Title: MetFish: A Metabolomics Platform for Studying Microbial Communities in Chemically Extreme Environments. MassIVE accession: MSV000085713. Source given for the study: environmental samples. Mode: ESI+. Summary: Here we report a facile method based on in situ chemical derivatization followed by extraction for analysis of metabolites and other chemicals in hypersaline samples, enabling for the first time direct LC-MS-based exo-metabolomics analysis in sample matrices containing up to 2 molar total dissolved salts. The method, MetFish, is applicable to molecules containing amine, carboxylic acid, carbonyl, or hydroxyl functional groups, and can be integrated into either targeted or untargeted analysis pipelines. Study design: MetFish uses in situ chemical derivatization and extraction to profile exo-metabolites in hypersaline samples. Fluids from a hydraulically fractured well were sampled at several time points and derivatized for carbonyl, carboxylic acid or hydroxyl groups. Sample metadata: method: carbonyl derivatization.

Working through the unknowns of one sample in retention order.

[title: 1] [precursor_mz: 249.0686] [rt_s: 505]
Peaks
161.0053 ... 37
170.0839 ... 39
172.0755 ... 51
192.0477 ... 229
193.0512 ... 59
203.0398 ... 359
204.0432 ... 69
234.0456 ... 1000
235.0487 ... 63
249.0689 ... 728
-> Ion C12H13N2O2S+, likely [M+H]+ of C12H12N2O2S; structure open.
Peak assignments: 249.0689 = C12H13N2O2S+ precursor; 192.0477 = C10H10NOS+; 172.0755 = C11H10NO+

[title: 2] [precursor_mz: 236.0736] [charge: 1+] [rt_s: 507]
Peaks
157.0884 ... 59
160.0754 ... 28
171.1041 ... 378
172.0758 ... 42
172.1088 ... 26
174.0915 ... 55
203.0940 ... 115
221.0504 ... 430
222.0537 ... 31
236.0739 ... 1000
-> Tentatively 5-(dimethylamino)naphthalene-1-sulfinic acid, CN(C)c1cccc2c(S(=O)O)cccc12 (C12H13NO2S, [M+H]+). Likely class: Naphthalenes.
Peak assignments: 172.0758 = C11H10NO+; 160.0754 = C10H10NO+
Possible structures for C12H13NO2S [M+H]+ (probability): 5-(dimethylamino)naphthalene-1-sulfinic acid, CN(C)c1cccc2c(S(=O)O)cccc12 54%; something else 46%

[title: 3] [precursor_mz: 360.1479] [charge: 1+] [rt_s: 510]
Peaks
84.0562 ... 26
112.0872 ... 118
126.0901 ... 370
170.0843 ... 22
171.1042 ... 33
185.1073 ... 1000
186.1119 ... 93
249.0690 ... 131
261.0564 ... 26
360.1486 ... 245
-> Unknown.

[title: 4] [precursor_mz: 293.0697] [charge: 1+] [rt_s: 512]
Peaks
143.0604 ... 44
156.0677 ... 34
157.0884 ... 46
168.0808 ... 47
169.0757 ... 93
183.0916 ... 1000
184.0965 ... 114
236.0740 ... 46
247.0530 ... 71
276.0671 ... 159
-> Ion C12H13N4O3S+, likely [M+H]+ of C12H12N4O3S; structure open. Some main peaks are unassigned, so the spectrum may be mixed.

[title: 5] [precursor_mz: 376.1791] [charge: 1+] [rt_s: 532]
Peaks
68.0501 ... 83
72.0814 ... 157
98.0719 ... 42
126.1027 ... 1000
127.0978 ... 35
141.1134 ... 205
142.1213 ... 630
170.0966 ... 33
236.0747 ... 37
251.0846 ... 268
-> Ion C18H26N5O2S+, likely [M+H]+ of C18H25N5O2S; structure open.
Peak assignments: 251.0846 = C12H15N2O2S+; 141.1134 = C6H13N4+; 126.1027 = C6H12N3+; 98.0719 = C4H8N3+; 72.0814 = C4H10N+; 68.0501 = C4H6N+

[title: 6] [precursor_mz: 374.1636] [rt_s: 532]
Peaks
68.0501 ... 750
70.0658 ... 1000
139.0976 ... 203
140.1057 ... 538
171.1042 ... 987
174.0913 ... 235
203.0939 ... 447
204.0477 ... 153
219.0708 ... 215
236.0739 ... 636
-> Best ion formula, uncertain: C18H24N5O2S+.
Peak assignments: 219.0708 = C10H11N4S+; 204.0477 = C11H10NOS+; 203.0939 = C10H11N4O+; 139.0976 = C6H11N4+; 70.0658 = C4H8N+; 68.0501 = C4H6N+

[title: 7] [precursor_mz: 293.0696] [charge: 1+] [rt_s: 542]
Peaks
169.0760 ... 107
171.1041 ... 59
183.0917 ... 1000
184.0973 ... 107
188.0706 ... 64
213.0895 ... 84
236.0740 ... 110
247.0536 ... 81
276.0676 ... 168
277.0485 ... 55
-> Ion C12H13N4O3S+, likely [M+H]+ of C12H12N4O3S; structure open. Some main peaks are unassigned, so the spectrum may be mixed.

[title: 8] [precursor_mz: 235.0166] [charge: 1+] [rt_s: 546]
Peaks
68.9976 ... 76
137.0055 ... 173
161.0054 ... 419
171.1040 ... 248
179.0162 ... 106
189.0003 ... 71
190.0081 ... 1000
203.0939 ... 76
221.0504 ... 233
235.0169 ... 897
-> Best ion formula, uncertain: C10H7N2O3S+.

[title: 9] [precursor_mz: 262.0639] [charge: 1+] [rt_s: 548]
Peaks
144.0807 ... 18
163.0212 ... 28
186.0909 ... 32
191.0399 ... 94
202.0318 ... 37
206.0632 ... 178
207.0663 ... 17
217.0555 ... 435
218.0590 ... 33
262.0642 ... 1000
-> Formula candidates: C12H12N3O2S+, score 0.88. If right, neutral C12H11N3O2S, [M+H]+. Assuming C12H12N3O2S+: assigned ions: 206.0632 C11H12NOS+, 202.0318 C11H8NOS+, 186.0909 C12H12NO+, 163.0212 C9H7OS+, 144.0807 C10H10N+.

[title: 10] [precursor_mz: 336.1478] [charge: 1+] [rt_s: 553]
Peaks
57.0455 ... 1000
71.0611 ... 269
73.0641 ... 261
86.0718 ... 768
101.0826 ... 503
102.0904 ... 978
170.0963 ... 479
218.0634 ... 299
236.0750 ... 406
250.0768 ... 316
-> Best ion formula, uncertain: C15H22N5O2S+.
Peak assignments: 250.0768 = C10H12N5OS+; 218.0634 = C12H12NOS+; 170.0963 = C12H12N+; 86.0718 = C3H8N3+; 73.0641 = C4H9O+; 71.0611 = C3H7N2+; 57.0455 = C2H5N2+

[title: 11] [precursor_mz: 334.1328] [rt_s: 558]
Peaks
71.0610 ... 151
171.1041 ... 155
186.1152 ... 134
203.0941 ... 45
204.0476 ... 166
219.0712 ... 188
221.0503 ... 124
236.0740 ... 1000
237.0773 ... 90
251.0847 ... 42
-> Fragments with one fitting formula: 71.0610 C3H7N2+. Formula candidates: C15H20N5O2S+, score 0.21.

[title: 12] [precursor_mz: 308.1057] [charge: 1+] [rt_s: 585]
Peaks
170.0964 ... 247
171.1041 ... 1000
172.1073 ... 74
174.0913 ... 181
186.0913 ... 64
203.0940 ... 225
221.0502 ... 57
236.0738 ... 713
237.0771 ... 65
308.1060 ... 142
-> Ion C14H18N3O3S+, likely [M+H]+ of C14H17N3O3S; structure open. Likely class: Naphthalenes.
Peak assignments: 308.1060 = C14H18N3O3S+ precursor; 186.0913 = C12H12NO+; 170.0964 = C12H12N+
Possible structures for C14H17N3O3S [M+H]+ (probability): CC(=O)NNS(=O)(=O)c1cccc2c(N(C)C)cccc12 (in silico) 13%; CN(C)c1cccc2c(S(=O)(=O)NCC(N)=O)cccc12 4%; something else 83%

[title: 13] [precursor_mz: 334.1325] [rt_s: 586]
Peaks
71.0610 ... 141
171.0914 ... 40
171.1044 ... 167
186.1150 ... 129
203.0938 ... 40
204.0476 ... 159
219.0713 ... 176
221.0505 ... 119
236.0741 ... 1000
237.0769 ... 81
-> Fragments with one fitting formula: 71.0610 C3H7N2+. Formula candidates: C15H20N5O2S+, score 0.27.

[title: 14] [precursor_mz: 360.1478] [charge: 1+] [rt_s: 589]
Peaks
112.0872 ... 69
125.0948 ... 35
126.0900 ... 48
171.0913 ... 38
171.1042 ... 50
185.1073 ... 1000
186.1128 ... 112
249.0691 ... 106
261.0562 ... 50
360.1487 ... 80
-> Formula candidates: C14H27NNaO6S+, score 0.65. If right, neutral C14H27NO6S, [M+Na]+.

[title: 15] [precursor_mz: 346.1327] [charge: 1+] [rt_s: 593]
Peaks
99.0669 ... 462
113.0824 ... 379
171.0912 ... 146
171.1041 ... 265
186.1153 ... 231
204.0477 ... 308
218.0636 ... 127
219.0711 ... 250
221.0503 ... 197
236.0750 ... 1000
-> Unassigned.

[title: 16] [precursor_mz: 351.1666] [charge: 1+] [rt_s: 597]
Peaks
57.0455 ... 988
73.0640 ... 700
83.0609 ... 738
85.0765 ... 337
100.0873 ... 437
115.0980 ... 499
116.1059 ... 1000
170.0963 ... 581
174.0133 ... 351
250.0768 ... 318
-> Fragments with one fitting formula: 85.0765 C4H9N2+, 57.0455 C2H5N2+.

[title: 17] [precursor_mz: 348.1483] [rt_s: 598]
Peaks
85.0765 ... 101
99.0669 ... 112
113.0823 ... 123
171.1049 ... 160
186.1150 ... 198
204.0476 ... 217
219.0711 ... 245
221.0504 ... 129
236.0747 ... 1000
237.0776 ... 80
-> Fragments with one fitting formula: 85.0765 C4H9N2+. Formula candidates: C16H22N5O2S+, score 0.17.

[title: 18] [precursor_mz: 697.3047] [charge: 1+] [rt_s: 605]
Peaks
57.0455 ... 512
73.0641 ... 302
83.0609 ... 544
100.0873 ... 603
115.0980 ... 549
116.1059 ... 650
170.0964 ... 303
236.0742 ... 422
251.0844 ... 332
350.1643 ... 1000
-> Fragments with one fitting formula: 57.0455 C2H5N2+.

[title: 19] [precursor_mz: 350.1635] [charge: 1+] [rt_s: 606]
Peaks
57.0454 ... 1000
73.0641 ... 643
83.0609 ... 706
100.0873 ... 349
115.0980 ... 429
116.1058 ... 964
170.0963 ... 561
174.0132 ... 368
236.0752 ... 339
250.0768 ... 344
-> Best ion formula, uncertain: C16H24N5O2S+.
Peak assignments: 250.0768 = C10H12N5OS+; 170.0963 = C12H12N+; 115.0980 = C4H11N4+; 100.0873 = C4H10N3+; 83.0609 = C4H7N2+; 73.0641 = C4H9O+; 57.0454 = C2H5N2+

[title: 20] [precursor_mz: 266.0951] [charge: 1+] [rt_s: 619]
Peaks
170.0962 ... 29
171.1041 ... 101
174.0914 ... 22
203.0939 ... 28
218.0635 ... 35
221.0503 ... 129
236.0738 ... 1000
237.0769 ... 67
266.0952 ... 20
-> Likely metal adduct ion.

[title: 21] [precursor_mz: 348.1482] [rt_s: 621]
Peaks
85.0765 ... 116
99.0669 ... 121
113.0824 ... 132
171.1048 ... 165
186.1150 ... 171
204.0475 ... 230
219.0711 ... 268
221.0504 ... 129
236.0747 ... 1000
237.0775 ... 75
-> Fragments with one fitting formula: 85.0765 C4H9N2+. Formula candidates: C16H22N5O2S+, score 0.16.

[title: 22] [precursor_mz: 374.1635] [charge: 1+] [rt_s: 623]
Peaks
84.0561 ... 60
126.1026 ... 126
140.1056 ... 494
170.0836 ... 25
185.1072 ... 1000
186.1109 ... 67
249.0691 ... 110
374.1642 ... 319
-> Unknown.

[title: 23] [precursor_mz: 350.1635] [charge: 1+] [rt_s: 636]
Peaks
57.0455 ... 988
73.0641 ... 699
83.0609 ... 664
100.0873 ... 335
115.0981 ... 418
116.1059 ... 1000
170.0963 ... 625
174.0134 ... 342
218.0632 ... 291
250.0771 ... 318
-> Best ion formula, uncertain: C16H24N5O2S+.
Peak assignments: 250.0771 = C10H12N5OS+; 218.0632 = C12H12NOS+; 170.0963 = C12H12N+; 115.0981 = C4H11N4+; 100.0873 = C4H10N3+; 83.0609 = C4H7N2+; 73.0641 = C4H9O+; 57.0455 = C2H5N2+

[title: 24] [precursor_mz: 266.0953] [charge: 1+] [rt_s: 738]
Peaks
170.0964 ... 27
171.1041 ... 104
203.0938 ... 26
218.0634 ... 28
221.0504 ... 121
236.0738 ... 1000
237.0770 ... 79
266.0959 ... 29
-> Likely metal adduct ion.

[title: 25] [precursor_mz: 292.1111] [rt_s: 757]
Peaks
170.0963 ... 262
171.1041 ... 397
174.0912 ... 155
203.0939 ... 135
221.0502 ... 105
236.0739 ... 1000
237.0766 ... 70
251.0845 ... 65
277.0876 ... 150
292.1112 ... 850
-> Tentatively CC=NNS(=O)(=O)c1cccc2c(N(C)C)cccc12 (C14H17N3O2S, [M+H]+). Likely class: Naphthalenes.
Peak assignments: 292.1112 = C14H18N3O2S+ precursor; 251.0845 = C12H15N2O2S+; 170.0963 = C12H12N+
Possible structures for C14H17N3O2S [M+H]+ (probability): CC=NNS(=O)(=O)c1cccc2c(N(C)C)cccc12 56%; something else 44%

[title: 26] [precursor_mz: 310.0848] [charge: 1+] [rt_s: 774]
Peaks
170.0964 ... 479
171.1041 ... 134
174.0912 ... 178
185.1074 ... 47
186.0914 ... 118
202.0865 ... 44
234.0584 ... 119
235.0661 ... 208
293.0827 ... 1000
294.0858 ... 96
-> Probably not a sample metabolite as such: calcium adduct ion, CaC9H21N3O4Cl+.

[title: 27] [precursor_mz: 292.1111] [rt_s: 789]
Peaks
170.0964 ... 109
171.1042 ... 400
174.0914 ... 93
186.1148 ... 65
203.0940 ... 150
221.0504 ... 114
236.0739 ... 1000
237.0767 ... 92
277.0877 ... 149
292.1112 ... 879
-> Tentatively CC=NNS(=O)(=O)c1cccc2c(N(C)C)cccc12 (C14H17N3O2S, [M+H]+).
Peak assignments: 292.1112 = C14H18N3O2S+ precursor; 170.0964 = C12H12N+
Possible structures for C14H17N3O2S [M+H]+ (probability): CC=NNS(=O)(=O)c1cccc2c(N(C)C)cccc12 57%; something else 43%

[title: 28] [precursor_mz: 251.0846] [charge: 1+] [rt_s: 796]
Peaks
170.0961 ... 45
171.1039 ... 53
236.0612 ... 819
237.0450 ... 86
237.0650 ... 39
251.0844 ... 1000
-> Likely Dansylamide, CN(C)c1cccc2c(S(N)(=O)=O)cccc12 (C12H14N2O2S, [M+H]+). Likely class: Naphthalenes.
Peak assignments: 251.0844 = C12H15N2O2S+ precursor; 170.0961 = C12H12N+ (piece *c1cccc2c(N(C)C)cccc12)
Possible structures for C12H14N2O2S [M+H]+ (probability): Dansylamide, CN(C)c1cccc2c(S(N)(=O)=O)cccc12 77%; something else 23%

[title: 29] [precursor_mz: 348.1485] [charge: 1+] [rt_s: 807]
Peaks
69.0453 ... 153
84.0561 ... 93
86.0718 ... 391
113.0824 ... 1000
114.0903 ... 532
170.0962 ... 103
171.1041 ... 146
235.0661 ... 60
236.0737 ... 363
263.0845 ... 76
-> Ion C16H22N5O2S+, likely [M+H]+ of C16H21N5O2S; structure open.
Peak assignments: 263.0845 = C13H15N2O2S+; 235.0661 = C10H11N4OS+; 170.0962 = C12H12N+; 113.0824 = C4H9N4+; 86.0718 = C3H8N3+; 84.0561 = C3H6N3+; 69.0453 = C3H5N2+
Possible structures for C16H21N5O2S [M+H]+ (probability): CN(C)c1cccc2c(S(=O)(=O)CNNC3=NCCN3)cccc12 (in silico) 8%; CN(C)c1cccc2c(S(=O)(=O)N(C)NC3=NCCN3)cccc12 (in silico) 7%; something else 85%

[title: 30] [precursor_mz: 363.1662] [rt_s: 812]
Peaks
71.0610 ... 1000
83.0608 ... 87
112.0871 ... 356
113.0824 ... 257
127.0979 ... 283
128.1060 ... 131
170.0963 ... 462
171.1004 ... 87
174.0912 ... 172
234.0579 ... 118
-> Fragments with one fitting formula: 71.0610 C3H7N2+. Formula candidates: C17H23N4O5+, score 0.23.

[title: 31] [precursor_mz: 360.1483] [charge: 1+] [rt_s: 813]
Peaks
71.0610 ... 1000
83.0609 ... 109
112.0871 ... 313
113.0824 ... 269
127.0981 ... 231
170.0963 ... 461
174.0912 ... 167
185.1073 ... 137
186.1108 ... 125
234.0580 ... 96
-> Best ion formula, uncertain: C19H23ClN3O2+. This scan alone may not settle the call.
Peak assignments: 185.1073 = C12H13N2+; 170.0963 = C12H12N+; 112.0871 = C5H10N3+; 83.0609 = C4H7N2+; 71.0610 = C3H7N2+

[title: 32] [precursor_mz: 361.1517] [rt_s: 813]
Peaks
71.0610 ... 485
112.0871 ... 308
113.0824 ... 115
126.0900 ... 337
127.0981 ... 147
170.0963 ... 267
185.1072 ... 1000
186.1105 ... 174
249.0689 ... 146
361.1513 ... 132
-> Fragments with one fitting formula: 71.0610 C3H7N2+. Formula candidates: C17H21N4O5+, score 0.10.

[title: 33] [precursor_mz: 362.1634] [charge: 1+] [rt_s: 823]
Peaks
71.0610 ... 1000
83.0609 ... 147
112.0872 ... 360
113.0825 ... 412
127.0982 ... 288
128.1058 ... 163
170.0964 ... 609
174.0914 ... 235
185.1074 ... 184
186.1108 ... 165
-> Best ion formula, uncertain: C17H24N5O2S+.
Peak assignments: 185.1074 = C12H13N2+; 170.0964 = C12H12N+; 127.0982 = C5H11N4+; 113.0825 = C4H9N4+; 112.0872 = C5H10N3+; 83.0609 = C4H7N2+; 71.0610 = C3H7N2+

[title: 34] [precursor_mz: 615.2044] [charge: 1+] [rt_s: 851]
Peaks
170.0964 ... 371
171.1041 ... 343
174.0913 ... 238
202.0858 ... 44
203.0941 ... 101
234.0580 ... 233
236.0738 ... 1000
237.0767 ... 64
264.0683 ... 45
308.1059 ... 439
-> Best ion formula, uncertain: C28H35N6O6S2+.
Peak assignments: 202.0858 = C12H12NO2+; 170.0964 = C12H12N+
Possible structures for C14H17N3O3S [2M+H]+ (probability): CC(=O)NNS(=O)(=O)c1cccc2c(N(C)C)cccc12 (in silico) 14%; CN(C)c1cccc2c(S(=O)(=O)NCC(N)=O)cccc12 8%; something else 78%
